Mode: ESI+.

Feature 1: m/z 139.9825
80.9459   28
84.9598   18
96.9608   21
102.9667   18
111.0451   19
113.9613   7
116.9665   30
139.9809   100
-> Reads as inorganic or metal-containing ion. This scan alone may not settle the call. tR 48 s.

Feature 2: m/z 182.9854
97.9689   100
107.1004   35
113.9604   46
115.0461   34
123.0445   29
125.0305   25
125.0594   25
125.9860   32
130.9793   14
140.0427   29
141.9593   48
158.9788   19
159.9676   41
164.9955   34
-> Reads as inorganic or metal-containing ion. This scan alone may not settle the call. tR 61 s.

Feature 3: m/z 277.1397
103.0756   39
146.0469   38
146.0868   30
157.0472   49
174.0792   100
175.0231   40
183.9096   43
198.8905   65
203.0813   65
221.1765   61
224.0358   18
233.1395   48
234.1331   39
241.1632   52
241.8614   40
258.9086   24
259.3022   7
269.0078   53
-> Losses from the precursor: HCl to 241.1632, HNCO to 234.1331. No formula scored well. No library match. tR 67 s.

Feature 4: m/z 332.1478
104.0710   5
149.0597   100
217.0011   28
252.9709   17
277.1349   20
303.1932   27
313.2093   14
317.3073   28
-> Tentative composition C18H22NO5+. This scan alone may not settle the call. tR 80 s.

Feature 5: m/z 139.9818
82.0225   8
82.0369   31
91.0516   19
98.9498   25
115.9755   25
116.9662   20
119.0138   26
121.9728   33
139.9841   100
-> Reads as inorganic or metal-containing ion. This scan alone may not settle the call. tR 91 s.

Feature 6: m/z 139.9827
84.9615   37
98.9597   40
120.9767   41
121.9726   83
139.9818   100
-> Reads as inorganic or metal-containing ion. This scan alone may not settle the call. tR 93 s.

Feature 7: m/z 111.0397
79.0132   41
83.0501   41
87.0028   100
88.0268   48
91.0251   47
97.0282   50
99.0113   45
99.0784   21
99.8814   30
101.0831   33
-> Losses from the precursor: CH4O to 79.0132. No formula scored well. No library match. tR 94 s.

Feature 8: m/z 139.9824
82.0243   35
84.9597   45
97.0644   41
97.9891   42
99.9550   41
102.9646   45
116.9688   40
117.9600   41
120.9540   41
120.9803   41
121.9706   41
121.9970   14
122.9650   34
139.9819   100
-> Reads as inorganic or metal-containing ion. This scan alone may not settle the call. tR 101 s.

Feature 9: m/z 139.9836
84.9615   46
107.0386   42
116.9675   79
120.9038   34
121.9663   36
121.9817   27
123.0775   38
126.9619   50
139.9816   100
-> Reads as inorganic or metal-containing ion. This scan alone may not settle the call. tR 108 s.

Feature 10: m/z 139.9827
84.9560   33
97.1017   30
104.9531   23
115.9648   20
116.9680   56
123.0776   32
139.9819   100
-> Reads as inorganic or metal-containing ion. This scan alone may not settle the call. tR 117 s.

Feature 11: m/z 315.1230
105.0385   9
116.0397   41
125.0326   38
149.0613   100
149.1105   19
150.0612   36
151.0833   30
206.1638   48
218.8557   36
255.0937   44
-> Tentative composition C18H19O5+. The call may need more than this one scan. Some main peaks are unassigned, so the spectrum may be mixed. tR 119 s.

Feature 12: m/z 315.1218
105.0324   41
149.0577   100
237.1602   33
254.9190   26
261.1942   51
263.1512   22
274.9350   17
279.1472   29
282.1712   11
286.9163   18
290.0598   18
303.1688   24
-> Tentative composition C18H19O5+. Some main peaks are unassigned, so the spectrum may be mixed. tR 127 s.

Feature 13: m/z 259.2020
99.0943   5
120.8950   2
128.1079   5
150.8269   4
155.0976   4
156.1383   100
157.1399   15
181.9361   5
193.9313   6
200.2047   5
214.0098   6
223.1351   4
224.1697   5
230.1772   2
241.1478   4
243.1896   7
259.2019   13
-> Candidate ion formulas, none certain: C13H27N2O3+, score 0.12. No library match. tR 129 s.

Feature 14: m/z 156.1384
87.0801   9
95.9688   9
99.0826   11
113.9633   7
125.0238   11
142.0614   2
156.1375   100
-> Tentative composition C9H18NO+. tR 134 s.

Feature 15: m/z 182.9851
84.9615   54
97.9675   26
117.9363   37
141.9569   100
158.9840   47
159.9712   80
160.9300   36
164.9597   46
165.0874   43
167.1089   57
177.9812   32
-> Reads as inorganic or metal-containing ion. This scan alone may not settle the call. tR 135 s.

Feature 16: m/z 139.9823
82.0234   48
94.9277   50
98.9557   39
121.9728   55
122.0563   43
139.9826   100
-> Reads as inorganic or metal-containing ion. This scan alone may not settle the call. tR 136 s.

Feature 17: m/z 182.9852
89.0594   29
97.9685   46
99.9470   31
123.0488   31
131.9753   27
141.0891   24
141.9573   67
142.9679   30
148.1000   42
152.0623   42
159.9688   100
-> Reads as inorganic or metal-containing ion. This scan alone may not settle the call. tR 138 s.

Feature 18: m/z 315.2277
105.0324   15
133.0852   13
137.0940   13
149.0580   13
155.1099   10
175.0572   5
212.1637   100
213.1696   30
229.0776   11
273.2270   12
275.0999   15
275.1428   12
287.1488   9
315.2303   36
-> Candidate ion formulas, none certain: C16H31N2O4+, score 0.14. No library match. tR 148 s.

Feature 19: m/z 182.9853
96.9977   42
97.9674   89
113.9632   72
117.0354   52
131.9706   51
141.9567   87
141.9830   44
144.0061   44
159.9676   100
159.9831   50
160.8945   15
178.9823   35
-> Reads as inorganic or metal-containing ion. This scan alone may not settle the call. tR 151 s.

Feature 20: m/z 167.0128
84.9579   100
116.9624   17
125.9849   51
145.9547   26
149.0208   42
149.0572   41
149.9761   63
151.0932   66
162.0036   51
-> Reads as inorganic or metal-containing ion. This scan alone may not settle the call. tR 160 s.

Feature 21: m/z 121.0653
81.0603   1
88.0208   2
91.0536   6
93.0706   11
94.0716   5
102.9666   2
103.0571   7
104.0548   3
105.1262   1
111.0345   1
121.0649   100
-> The ion is C8H9O+. This scan alone may not settle the call. tR 172 s.

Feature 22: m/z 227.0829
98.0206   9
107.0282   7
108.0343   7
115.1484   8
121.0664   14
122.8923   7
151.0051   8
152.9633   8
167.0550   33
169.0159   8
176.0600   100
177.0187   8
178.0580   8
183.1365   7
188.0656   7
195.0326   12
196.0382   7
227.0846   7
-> No formula scored well. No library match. tR 175 s.

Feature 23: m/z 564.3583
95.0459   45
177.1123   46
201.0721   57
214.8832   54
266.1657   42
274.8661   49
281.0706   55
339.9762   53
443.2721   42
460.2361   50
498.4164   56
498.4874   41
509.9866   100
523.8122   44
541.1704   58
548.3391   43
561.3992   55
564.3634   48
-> Tentative composition C24H54NO13+. This scan alone may not settle the call. Some main peaks are unassigned, so the spectrum may be mixed. tR 178 s.

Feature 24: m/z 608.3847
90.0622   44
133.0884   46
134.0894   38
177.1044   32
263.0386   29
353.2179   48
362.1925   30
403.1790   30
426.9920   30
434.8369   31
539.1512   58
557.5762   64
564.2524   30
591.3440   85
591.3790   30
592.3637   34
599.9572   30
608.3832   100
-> Tentative composition C26H58NO14+. This scan alone may not settle the call. Some main peaks are unassigned, so the spectrum may be mixed. tR 182 s.

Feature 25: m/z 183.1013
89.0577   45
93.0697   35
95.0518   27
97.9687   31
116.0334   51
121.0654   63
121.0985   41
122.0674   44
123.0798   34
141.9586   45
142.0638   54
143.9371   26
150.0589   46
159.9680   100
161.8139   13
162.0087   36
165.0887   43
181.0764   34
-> Tentative composition C10H15O3+. Some main peaks are unassigned, so the spectrum may be mixed. tR 197 s.

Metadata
Organism listed for the study: Homo sapiens
MS platform: maXis
Material: personal beauty product
Method: UPLC-Q-TOF maXis positive mode
Dataset: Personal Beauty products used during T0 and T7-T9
